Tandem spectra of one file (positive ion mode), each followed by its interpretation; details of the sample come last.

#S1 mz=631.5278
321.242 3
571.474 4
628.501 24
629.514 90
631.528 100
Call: Ion formula probably C40H71O5+. This scan alone may not settle the call. Eluted at 11.1 min.

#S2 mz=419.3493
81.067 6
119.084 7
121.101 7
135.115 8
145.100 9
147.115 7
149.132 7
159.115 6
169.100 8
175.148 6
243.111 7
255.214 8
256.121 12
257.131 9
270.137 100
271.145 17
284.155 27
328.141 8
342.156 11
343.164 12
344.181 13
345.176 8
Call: Ion formula probably C27H47O3+. Much of the strong signal is not assigned to this ion. Eluted at 5.9 min.

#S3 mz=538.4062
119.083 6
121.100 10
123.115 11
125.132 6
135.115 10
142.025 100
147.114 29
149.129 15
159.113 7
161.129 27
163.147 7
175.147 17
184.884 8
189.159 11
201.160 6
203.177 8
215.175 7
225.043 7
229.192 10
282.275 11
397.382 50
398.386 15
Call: C31H57NO4P+; most likely C31H56NO4P as [M+H]+. No structure assigned. Class: Steroids and steroid derivatives. Confidence 0.72. Eluted at 8.7 min.
Annotated peaks: 119.083 = C9H11+; 121.100 = C9H13+; 123.115 = C9H15+; 125.132 = C9H17+; 135.115 = C10H15+; 142.025 = C2H9NO4P+; 147.114 = C11H15+; 161.129 = C12H17+; 163.147 = C12H19+; 175.147 = C13H19+; 201.160 = C15H21+; 203.177 = C15H23+; 215.175 = C16H23+; 229.192 = C17H25+; 282.275 = C18H36NO+; 397.382 = C29H49+
Ranked candidates for C31H56NO4P [M+H]+: 0.30 CCC(CCC(C)C1CCC2C3CC=C4CC(OP(=O)(O)OCCN)CCC4(C)C3CCC12C)C(C)C; 0.70 other

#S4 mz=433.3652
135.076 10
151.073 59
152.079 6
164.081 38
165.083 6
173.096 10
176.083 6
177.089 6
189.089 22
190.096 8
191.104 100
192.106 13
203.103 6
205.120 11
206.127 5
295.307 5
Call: Ion formula probably C28H49O3+. Class: Prenol lipids. Confidence 0.62. Eluted at 9.1 min.
Annotated peaks: 151.073 = C9H11O2+; 173.096 = C12H13O+; 177.089 = C11H13O2+; 189.089 = C12H13O2+; 191.104 = C12H15O2+; 203.103 = C13H15O2+; 205.120 = C13H17O2+
Ranked candidates for C28H48O3 [M+H]+: 0.10 13'-Hydroxy-gamma-tocopherol, Cc1c(O)cc2c(c1C)OC(C)(CCCC(C)CCCC(C)CCCC(C)CO)CC2; 0.03 Cc1c(O)cc2c(c1C)OC(C)(CCCC(C)CCCC(C)CCCC(C)C)C(O)C2 (in silico); 0.03 Cc1cc(O)c(C)c2c1OC(C)(CCCC(C)CCCC(C)CCCC(C)CO)CC2 (in silico); 0.84 other

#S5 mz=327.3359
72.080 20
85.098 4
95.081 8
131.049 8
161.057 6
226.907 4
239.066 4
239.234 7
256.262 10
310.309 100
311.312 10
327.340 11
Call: C20H43N2O+; most likely C20H42N2O as [M+H]+. No structure assigned. Confidence 0.97. Eluted at 6.2 min.
Annotated peaks: 72.080 = C4H10N+; 239.234 = C16H31O+ (C4H12N2 lost); 256.262 = C16H34NO+ (C4H9N lost); 310.309 = C20H40NO+ (NH3 lost)
Ranked candidates for C20H42N2O [M+H]+: 0.30 palmitoylputrescine, CCCCCCCCCCCCCCCC(=O)NCCCCN; 0.04 N-(2-aminoethyl)octadecanamide, CCCCCCCCCCCCCCCCCC(=O)NCCN; 0.66 other

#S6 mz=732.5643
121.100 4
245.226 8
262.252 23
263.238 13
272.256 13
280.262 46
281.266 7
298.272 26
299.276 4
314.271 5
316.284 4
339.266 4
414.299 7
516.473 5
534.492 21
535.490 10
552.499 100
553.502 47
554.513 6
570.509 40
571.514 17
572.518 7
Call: The ion is C40H78NO10+. Confidence 0.99. Eluted at 8.9 min.
Annotated peaks: 262.252 = C18H32N+; 272.256 = C16H34NO2+; 280.262 = C18H34NO+; 298.272 = C18H36NO2+; 339.266 = C24H35O+; 554.513 = C34H68NO4+

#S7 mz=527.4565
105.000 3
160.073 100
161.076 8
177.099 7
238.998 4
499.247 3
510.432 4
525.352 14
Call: Formula candidates: C31H63N2O2S+ (62% of fragment height). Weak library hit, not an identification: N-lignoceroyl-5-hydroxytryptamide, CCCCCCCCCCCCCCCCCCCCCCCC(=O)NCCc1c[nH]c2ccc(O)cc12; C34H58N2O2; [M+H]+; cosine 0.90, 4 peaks. Eluted at 9.8 min.

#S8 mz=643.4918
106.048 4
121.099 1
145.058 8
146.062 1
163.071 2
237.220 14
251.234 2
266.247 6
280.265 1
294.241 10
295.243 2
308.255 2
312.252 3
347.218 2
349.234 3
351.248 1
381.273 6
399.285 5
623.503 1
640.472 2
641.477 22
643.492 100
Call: Small ions: 145.058 C5H9N2O3+, 106.048 C3H8NO3+. Eluted at 9.9 min.

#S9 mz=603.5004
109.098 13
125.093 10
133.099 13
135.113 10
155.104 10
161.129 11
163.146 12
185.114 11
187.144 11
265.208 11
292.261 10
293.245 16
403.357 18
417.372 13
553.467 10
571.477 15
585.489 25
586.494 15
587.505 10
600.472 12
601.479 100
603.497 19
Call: Precursor loses H2O to 585.489. Small ions: 163.146 C12H19+. Eluted at 10.3 min.

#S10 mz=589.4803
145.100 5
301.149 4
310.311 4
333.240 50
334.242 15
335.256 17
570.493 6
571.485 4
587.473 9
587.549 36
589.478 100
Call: C35H66NaO5+; most likely C35H66O5 as [M+Na]+. No structure assigned. Eluted at 10.8 min.

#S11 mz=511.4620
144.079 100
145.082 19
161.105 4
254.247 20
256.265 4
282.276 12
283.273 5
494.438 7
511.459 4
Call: [M+H]+ of C34H58N2O; probably tryptamine-C24:0, CCCCCCCCCCCCCCCCCCCCCCCC(=O)NCCc1c[nH]c2ccccc12 or a near isomer. Class: Indoles and derivatives. Confidence 0.73. Eluted at 10.4 min.
Annotated peaks: 144.079 = C10H10N+; 254.247 = C16H32NO+; 282.276 = C18H36NO+; 283.273 = C17H35N2O+; 511.459 = C34H59N2O+ precursor
Ranked candidates for C34H58N2O [M+H]+: 0.73 tryptamine-C24:0, CCCCCCCCCCCCCCCCCCCCCCCC(=O)NCCc1c[nH]c2ccccc12; 0.27 other

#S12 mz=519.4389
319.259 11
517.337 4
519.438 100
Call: C31H60NaO4+; most likely C31H60O4 as [M+Na]+. No structure assigned. Class: Fatty Acyls. Another ion of the same compound would help confirm this. Confidence 0.84. Eluted at 11.1 min.
Annotated peaks: 319.259 = C19H36NaO2+; 519.438 = C31H60NaO4+ precursor

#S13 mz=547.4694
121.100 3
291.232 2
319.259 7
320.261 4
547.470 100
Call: Ion formula probably C35H63O4+. Confidence 0.46. Eluted at 11.7 min.
Annotated peaks: 121.100 = C9H13+; 319.259 = C21H35O2+; 547.470 = C35H63O4+ precursor

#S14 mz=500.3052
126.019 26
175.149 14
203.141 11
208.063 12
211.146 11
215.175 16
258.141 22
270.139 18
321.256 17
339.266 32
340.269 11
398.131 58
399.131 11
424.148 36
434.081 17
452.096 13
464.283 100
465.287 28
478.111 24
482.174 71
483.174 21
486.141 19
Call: Ion formula probably C26H46NO6S+. Eluted at 4.9 min.

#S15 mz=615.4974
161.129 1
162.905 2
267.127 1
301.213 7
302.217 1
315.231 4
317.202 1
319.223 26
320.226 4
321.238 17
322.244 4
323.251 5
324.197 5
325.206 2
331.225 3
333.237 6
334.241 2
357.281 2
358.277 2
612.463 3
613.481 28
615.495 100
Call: Ion formula probably C37H68NaO5+. Confidence 0.54. Eluted at 10.3 min.
Annotated peaks: 315.231 = C21H31O2+; 323.251 = C18H36NaO3+; 331.225 = C21H31O3+; 615.495 = C37H68NaO5+ precursor
Ranked candidates for C37H68O5 [M+Na]+: 0.07 CCCCCCC(O)CC=CCCCCCCCC(=O)OC(CC=CCCCCCCCC(=O)OC)CCCCCC; 0.03 12-[(Z)-12-methoxyoctadec-9-enoyl]oxyoctadec-9-enoic acid, CCCCCCC(CC=CCCCCCCCC(=O)OC(CC=CCCCCCCCC(=O)O)CCCCCC)OC; 0.90 other

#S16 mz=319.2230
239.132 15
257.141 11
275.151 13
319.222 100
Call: The ion is C18H32NaO3+. Another ion of the same compound would help confirm this. Eluted at 6.8 min.

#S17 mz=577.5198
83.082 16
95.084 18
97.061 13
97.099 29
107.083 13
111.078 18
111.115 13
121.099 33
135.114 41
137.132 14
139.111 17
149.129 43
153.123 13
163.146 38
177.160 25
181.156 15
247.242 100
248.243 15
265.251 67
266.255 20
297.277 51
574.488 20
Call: The ion is C37H69O4+. Class: Fatty Acyls. Confidence 0.99. Eluted at 11.8 min.
Annotated peaks: 95.084 = C7H11+; 97.099 = C7H13+; 107.083 = C8H11+; 111.078 = C7H11O+; 111.115 = C8H15+; 121.099 = C9H13+; 135.114 = C10H15+; 137.132 = C10H17+; 139.111 = C9H15O+; 163.146 = C12H19+; 177.160 = C13H21+; 181.156 = C12H21O+; 265.251 = C18H33O+; 297.277 = C19H37O2+

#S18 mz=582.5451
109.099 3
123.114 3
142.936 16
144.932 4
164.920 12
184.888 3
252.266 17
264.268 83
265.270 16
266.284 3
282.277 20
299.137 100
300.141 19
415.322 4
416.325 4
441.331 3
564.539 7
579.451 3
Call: Ion formula probably C36H72NO4+. Much of the strong signal is not assigned to this ion. Eluted at 9.5 min.

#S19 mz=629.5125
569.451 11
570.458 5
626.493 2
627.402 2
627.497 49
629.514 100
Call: Formula candidates: C40H69O5+ (81% of fragment height). Eluted at 11.1 min.

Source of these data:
Organism: Homo sapiens
Instrument: maXis
Preparation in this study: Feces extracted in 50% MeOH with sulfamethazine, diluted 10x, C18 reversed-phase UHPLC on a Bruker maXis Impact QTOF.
Study design: Fecal samples from people with HIV who use opioids and methamphetamine were profiled by untargeted metabolomics. Each sample was run with and without a buffer, alongside blanks and standard mixes. The design mainly compares the two preparations.
Clinical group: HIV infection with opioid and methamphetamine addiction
Treatment: no buffer
Method: C18 RP-UHPLC, Bruker maXis Impact
Material: feces
Extract: 50% methanol
Project: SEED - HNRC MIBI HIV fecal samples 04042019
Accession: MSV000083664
